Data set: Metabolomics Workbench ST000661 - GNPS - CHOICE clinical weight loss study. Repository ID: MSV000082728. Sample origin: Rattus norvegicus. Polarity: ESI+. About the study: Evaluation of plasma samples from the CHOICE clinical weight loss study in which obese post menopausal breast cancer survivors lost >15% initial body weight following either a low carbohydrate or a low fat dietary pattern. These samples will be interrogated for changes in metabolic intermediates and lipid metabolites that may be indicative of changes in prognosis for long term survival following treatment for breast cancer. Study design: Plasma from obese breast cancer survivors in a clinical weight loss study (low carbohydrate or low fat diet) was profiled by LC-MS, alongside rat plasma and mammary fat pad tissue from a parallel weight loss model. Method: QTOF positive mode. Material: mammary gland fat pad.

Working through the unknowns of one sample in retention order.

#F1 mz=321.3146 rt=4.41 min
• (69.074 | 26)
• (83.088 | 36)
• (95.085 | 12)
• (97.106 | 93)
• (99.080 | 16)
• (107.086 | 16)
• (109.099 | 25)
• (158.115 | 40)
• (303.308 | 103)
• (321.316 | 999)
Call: Ion formula C22H41O+; adduct and structure open. Another ion of the same compound would help confirm this.

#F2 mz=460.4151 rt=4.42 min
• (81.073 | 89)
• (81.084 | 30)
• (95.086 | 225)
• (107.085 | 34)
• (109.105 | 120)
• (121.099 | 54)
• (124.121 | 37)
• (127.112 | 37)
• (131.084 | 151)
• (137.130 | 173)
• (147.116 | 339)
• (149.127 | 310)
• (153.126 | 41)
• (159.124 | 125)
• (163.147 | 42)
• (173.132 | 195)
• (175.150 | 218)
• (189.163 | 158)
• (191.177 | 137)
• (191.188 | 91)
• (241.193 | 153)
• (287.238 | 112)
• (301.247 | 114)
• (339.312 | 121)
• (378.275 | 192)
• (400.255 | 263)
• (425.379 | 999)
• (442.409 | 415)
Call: Neutral losses: H2O + NH3 to 425.379. Fragments with one fitting formula: 159.124 C6H15N4O+, 95.086 C7H11+. No confident formula. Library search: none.

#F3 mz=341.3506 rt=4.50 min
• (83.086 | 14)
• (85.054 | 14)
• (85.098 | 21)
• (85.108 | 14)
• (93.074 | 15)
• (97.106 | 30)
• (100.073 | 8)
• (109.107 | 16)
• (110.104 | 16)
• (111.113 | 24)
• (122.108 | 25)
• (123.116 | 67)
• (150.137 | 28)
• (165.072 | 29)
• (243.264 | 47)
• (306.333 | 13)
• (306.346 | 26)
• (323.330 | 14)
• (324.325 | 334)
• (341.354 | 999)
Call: Neutral losses: NH3 to 324.325. Candidate ion formulas, none certain: C21H45N2O+, score 0.47. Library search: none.

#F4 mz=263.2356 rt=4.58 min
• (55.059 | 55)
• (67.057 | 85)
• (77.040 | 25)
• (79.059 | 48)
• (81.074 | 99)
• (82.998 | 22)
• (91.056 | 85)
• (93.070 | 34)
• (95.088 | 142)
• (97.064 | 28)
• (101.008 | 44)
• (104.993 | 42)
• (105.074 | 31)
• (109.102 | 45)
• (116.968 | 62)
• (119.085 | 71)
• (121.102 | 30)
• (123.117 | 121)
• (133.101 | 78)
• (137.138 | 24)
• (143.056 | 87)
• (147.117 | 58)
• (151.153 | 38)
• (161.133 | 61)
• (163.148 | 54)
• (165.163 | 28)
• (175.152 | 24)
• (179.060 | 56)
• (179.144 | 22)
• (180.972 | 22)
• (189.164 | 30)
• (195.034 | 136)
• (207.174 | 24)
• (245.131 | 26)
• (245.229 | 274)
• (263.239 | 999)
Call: Ion formula C18H31O+; adduct and structure open.

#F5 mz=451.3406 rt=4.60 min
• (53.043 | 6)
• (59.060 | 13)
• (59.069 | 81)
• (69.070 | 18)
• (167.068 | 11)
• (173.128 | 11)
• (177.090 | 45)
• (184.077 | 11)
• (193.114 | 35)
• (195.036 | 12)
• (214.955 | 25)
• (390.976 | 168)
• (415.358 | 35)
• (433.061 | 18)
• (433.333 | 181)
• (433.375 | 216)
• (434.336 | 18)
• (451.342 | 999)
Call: Neutral losses: H2O to 433.333. Fragments with one fitting formula: 69.070 C5H9+, 59.060 C2H7N2+. No confident formula. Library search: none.

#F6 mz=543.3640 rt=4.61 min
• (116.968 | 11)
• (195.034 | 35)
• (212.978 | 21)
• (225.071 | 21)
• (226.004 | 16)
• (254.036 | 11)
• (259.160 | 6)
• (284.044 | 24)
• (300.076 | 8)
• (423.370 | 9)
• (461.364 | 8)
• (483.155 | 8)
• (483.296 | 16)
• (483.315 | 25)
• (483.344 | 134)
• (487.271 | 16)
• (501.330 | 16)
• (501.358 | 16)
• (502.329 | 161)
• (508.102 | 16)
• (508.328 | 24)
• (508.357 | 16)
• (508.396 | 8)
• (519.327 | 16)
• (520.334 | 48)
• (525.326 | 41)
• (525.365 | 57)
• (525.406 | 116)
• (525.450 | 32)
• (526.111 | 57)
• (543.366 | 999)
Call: Tentative composition C31H52NaO6+.

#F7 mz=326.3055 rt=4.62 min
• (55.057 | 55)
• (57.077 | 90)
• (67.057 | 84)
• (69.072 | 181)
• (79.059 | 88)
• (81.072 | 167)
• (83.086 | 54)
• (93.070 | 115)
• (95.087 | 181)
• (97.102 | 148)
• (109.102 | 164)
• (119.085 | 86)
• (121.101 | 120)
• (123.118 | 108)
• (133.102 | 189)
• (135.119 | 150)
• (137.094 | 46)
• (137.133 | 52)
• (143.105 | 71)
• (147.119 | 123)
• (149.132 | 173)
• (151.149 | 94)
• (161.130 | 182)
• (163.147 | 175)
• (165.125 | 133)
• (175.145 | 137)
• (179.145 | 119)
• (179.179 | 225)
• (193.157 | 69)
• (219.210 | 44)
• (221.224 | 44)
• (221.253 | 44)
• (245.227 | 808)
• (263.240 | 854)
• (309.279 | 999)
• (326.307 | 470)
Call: Fragments with one fitting formula: 151.149 C11H19+, 137.133 C10H17+, 109.102 C8H13+, 97.102 C7H13+, 93.070 C7H9+, 83.086 C6H11+. No confident formula. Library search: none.

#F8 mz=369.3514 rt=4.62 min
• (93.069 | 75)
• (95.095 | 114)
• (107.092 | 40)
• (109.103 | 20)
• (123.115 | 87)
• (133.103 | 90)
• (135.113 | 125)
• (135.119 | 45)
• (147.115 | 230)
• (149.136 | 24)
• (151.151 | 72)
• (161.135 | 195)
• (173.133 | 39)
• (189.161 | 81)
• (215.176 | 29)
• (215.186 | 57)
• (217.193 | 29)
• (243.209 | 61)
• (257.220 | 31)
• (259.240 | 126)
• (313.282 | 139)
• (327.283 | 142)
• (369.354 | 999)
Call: Tentative composition C27H45+.

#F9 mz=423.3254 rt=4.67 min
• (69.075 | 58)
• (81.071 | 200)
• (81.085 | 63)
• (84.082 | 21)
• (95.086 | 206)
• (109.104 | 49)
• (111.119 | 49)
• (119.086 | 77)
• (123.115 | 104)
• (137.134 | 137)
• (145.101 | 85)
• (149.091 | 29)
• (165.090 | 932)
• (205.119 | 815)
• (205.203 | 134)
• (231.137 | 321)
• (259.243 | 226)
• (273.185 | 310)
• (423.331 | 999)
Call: Fragments with one fitting formula: 145.101 C11H13+, 119.086 C9H11+, 95.086 C7H11+, 81.071 C6H9+. No confident formula. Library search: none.

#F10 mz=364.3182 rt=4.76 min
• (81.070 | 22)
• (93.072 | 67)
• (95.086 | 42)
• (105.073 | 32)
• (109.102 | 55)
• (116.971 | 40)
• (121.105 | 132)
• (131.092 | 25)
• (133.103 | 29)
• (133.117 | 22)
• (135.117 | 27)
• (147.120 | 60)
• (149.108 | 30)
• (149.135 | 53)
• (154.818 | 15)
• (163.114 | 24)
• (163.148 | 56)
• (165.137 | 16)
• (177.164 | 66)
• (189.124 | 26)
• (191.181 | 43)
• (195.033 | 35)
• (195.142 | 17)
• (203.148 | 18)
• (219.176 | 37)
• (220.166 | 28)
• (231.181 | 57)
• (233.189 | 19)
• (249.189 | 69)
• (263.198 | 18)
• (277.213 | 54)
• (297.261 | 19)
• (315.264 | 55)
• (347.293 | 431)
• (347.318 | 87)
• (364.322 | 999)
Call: Tentative composition C23H42NO2+. This scan alone may not settle the call. Confidence 0.58.
Annotated peaks: 81.070 C6H9+; 95.086 C7H11+; 109.102 C8H13+; 135.117 C10H15+; 163.148 C12H19+; 177.164 C13H21+; 219.176 C15H23O+; 347.293 C23H39O2+ (loss of NH3); 347.318 C23H41NO+•; 364.322 C23H42NO2+ (precursor)

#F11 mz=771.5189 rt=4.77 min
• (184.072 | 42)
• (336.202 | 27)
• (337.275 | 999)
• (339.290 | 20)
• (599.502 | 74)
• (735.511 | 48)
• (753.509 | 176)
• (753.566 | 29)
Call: Ion C42H76O10P+, likely [M+H]+ of C42H75O10P; structure open. Confidence 0.77.
Annotated peaks: 337.275 C21H37O3+; 599.502 C39H67O4+; 753.509 C42H74O9P+ (loss of H2O)

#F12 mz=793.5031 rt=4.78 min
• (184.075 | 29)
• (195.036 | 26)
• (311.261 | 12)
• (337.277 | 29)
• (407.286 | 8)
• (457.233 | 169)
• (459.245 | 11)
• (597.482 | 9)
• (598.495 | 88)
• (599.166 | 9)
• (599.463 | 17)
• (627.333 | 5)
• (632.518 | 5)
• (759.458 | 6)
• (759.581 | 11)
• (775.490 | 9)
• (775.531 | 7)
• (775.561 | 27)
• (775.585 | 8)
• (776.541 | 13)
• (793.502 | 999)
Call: Tentative composition C42H75NaO10P+.
Annotated peaks: 311.261 C19H35O3+; 337.277 C21H37O3+; 457.233 C21H39NaO7P+; 775.490 C42H73NaO9P+ (loss of H2O); 793.502 C42H75NaO10P+ (precursor)

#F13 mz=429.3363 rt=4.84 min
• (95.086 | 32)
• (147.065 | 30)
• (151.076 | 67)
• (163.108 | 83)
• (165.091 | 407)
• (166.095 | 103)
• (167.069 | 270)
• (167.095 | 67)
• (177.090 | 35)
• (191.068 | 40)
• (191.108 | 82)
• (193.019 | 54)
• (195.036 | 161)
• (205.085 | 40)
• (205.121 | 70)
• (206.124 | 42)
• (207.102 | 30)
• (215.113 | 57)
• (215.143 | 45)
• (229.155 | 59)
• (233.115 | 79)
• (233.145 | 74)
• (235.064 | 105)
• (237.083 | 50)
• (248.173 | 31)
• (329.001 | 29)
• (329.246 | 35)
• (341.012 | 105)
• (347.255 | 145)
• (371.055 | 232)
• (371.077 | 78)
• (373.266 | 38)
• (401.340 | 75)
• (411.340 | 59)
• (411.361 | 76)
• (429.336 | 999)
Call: Tentative composition C28H45O3+.

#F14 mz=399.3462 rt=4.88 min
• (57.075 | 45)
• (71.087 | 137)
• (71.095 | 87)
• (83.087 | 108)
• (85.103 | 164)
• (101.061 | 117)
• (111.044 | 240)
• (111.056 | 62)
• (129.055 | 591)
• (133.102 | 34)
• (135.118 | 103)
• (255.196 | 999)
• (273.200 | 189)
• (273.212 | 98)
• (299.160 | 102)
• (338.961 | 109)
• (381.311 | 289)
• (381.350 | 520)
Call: Fragments with one fitting formula: 135.118 C10H15+, 111.056 C5H7N2O+. No confident formula. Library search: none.

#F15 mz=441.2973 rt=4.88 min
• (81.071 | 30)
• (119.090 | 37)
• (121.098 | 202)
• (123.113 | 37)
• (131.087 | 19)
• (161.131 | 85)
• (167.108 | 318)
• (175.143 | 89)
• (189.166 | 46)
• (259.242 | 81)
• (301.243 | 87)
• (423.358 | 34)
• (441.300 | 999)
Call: Ion formula C26H42NaO4+; adduct and structure open. Another ion of the same compound would help confirm this.

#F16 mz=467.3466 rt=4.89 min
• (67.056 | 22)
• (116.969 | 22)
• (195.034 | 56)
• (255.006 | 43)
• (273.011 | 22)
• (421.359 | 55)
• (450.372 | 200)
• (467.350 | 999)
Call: Tentative composition C29H48NaO3+. Another ion of the same compound would help confirm this.
